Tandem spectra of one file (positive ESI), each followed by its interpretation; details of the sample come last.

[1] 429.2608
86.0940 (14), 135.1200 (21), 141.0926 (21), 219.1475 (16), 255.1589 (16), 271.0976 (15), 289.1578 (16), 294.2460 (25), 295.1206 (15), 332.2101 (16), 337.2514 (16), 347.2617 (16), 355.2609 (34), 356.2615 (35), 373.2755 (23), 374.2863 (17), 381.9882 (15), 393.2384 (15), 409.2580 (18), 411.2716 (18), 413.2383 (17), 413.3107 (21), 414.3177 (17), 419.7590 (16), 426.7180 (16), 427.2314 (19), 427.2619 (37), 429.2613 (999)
Ion formula probably C24H38NaO5+. This scan alone may not settle the call. Elutes at 5.5 min.

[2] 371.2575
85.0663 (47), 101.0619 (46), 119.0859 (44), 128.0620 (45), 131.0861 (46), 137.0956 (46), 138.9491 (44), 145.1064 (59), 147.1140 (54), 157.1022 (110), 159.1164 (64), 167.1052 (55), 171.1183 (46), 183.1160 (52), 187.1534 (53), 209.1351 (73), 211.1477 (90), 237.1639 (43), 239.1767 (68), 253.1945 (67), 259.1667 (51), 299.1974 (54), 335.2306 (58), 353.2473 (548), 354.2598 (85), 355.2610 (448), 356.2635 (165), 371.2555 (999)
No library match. No confident formula. Mass differences fit H2O to 353.2473. Fragments with one fitting formula: 159.1164 C12H15+, 157.1022 C12H13+, 131.0861 C10H11+, 119.0859 C9H11+. Elutes at 5.5 min.

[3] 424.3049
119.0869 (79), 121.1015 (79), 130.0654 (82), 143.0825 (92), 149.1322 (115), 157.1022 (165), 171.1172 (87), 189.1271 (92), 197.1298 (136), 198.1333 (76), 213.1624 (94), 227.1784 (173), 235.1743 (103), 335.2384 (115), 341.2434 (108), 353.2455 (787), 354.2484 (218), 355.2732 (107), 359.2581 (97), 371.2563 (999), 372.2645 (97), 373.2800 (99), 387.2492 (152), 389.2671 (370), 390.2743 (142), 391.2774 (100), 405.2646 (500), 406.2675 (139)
The ion is C24H42NO5+. Elutes at 5.5 min.

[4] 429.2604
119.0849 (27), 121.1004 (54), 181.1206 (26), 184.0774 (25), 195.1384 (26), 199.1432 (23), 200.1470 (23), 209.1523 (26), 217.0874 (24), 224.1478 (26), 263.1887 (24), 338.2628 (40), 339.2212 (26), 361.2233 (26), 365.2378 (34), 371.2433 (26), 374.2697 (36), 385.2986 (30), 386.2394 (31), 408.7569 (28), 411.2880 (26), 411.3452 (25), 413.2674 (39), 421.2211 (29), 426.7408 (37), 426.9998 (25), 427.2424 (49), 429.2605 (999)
Ion formula probably C24H38NaO5+. This scan alone may not settle the call. Elutes at 5.6 min.

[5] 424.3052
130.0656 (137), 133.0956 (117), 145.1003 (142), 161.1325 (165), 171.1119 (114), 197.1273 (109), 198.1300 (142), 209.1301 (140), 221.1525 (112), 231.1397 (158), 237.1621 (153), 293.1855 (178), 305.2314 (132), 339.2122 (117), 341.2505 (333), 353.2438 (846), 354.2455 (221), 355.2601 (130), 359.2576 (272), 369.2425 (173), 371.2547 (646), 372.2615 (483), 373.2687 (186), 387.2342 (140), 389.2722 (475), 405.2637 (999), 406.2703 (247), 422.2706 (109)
Ion formula probably C24H42NO5+. Elutes at 5.6 min.

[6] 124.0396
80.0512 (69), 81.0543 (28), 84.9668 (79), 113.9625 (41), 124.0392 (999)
The ion is C6H6NO2+. This scan alone may not settle the call. Elutes at 5.6 min.

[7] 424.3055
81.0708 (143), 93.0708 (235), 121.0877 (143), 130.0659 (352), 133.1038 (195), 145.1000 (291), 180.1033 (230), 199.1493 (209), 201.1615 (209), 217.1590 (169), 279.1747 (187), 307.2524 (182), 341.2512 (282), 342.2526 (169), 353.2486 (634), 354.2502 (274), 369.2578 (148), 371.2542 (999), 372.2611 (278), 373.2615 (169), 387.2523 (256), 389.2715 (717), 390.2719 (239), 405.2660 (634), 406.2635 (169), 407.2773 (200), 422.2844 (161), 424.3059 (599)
Ion formula probably C24H42NO5+. Elutes at 5.6 min.

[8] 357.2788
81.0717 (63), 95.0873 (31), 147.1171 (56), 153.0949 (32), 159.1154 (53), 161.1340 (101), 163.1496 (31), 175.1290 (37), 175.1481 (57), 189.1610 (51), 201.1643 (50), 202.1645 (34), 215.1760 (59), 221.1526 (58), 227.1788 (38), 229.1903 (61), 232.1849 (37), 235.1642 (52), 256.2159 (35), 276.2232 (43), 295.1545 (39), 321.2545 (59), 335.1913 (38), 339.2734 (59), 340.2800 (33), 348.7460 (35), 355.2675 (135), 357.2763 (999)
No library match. No confident formula. Fragments with one fitting formula: 147.1171 C11H15+. Elutes at 5.6 min.

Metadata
Organism or sample type: Mus musculus
MS platform: maXis
Preparation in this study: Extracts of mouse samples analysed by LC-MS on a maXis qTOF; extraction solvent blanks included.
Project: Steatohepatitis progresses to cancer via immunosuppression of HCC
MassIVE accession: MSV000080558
